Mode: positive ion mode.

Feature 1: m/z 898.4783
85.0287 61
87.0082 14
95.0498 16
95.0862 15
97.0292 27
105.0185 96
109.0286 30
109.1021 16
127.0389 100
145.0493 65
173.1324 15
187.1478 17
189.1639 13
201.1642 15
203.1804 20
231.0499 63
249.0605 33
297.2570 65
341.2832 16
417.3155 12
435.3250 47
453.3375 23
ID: C45H72NO17+; most likely C45H68O17 as [M+NH4]+. No structure assigned. (p = 0.85). It comes off at 327 s.
Peaks: 85.0287 C4H5O2+; 87.0082 C3H3O3+; 95.0498 C6H7O+; 95.0862 C7H11+; 97.0292 C5H5O2+; 105.0185 C3H5O4+; 109.0286 C6H5O2+; 109.1021 C8H13+; 127.0389 C6H7O3+; 145.0493 C6H9O4+; 173.1324 C13H17+; 187.1478 C14H19+; 189.1639 C14H21+; 201.1642 C15H21+; 203.1804 C15H23+; 231.0499 C9H11O7+; 249.0605 C9H13O8+; 297.2570 C22H33+; 341.2832 C24H37O+; 417.3155 C30H41O+; 435.3250 C30H43O2+; 453.3375 C30H45O3+

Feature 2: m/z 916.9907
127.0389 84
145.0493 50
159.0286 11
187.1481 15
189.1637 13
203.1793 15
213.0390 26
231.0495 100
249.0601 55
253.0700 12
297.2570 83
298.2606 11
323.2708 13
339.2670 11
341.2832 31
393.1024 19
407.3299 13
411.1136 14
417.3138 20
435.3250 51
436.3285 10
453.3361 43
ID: Formula: undetermined. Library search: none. It comes off at 326 s.

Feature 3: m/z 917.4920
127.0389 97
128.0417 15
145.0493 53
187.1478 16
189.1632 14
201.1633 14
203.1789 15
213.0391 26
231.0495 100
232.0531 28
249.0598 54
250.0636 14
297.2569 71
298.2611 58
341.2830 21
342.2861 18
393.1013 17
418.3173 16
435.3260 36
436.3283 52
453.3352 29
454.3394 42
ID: Best ion formula, uncertain: C45H74NO18+. What was isolated is the M+1 isotope of that ion. (p = 0.83). It comes off at 326 s.

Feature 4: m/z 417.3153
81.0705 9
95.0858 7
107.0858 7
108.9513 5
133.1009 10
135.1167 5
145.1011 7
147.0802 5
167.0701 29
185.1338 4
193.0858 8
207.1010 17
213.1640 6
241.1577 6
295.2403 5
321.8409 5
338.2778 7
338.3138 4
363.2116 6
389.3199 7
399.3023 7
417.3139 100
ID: Ion formula C30H41O+; adduct and structure open. Another ion of the same compound would help confirm this. It comes off at 336 s.

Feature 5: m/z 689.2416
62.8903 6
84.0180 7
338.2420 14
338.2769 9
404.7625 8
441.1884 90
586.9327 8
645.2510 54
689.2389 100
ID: Best ion formula, uncertain: C32H42NaO15+. (p = 0.80). It comes off at 330 s.
Peaks: 441.1884 C23H30NaO7+; 645.2510 C31H42NaO13+; 689.2389 C32H42NaO15+ (precursor)

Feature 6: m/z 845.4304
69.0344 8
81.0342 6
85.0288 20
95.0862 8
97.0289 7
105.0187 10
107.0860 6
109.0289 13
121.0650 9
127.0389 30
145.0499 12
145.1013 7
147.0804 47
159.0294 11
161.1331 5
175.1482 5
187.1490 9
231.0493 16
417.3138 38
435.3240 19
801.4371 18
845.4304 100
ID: By mass alone: 161.1331 C12H17+, 145.1013 C11H13+, 121.0650 C8H9O+, 109.0289 C6H5O2+, 107.0860 C8H11+, 105.0187 C3H5O4+, 97.0289 C5H5O2+, 95.0862 C7H11+, 85.0288 C4H5O2+, 81.0342 C5H5O+, 69.0344 C4H5O+. Formula: undetermined. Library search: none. It comes off at 326 s.

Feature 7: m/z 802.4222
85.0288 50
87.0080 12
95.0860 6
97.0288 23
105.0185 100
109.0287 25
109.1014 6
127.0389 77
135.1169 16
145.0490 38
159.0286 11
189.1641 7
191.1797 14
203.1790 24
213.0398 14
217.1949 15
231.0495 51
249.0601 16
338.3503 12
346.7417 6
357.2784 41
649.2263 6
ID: Best ion formula, uncertain: C39H64NO16+. (p = 0.81). It comes off at 364 s.
Peaks: 85.0288 C4H5O2+; 87.0080 C3H3O3+; 95.0860 C7H11+; 97.0288 C5H5O2+; 105.0185 C3H5O4+; 109.0287 C6H5O2+; 109.1014 C8H13+; 127.0389 C6H7O3+; 135.1169 C10H15+; 145.0490 C6H9O4+; 159.0286 C6H7O5+; 189.1641 C14H21+; 191.1797 C14H23+; 203.1790 C15H23+; 213.0398 C9H9O6+; 217.1949 C16H25+; 231.0495 C9H11O7+; 249.0601 C9H13O8+; 357.2784 C24H37O2+

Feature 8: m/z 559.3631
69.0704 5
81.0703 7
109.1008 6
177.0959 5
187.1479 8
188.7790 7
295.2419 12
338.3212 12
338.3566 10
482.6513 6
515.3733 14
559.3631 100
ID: Best ion formula, uncertain: C33H51O7+. (p = 0.70). It comes off at 372 s.
Peaks: 69.0704 C5H9+; 81.0703 C6H9+; 109.1008 C8H13+; 187.1479 C14H19+; 295.2419 C22H31+; 515.3733 C32H51O5+; 559.3631 C33H51O7+ (precursor)
Candidates for C33H50O7 [M+H]+, with the chance of each: COC(=O)C12CCC(C)(C)CC1C1(C(=O)CC34OC3(C)CCC3C(C)(C)C(OC(C)=O)CCC34C)OC1(C)CC2: 0.12; CC(C)=CCCC(C)=CCCC(C)=CCCC=C(C)CCC=C(C)CCC(=O)OCC(O)C1OC(=O)C(O)=C1O: 0.03; CC(=O)OC1CCC2(C)C(=CC(=O)C3C2CCC2(C)C(C(C)CCCC(C)(C)OC(C)=O)CCC32)C1OC(C)=O: 0.03; other: 0.82

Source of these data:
Sample origin: Alpinia officinarum
Instrument: Orbitrap Fusion
Sample metadata: setting: botanical garden, adult live plants; material: leaf
Title: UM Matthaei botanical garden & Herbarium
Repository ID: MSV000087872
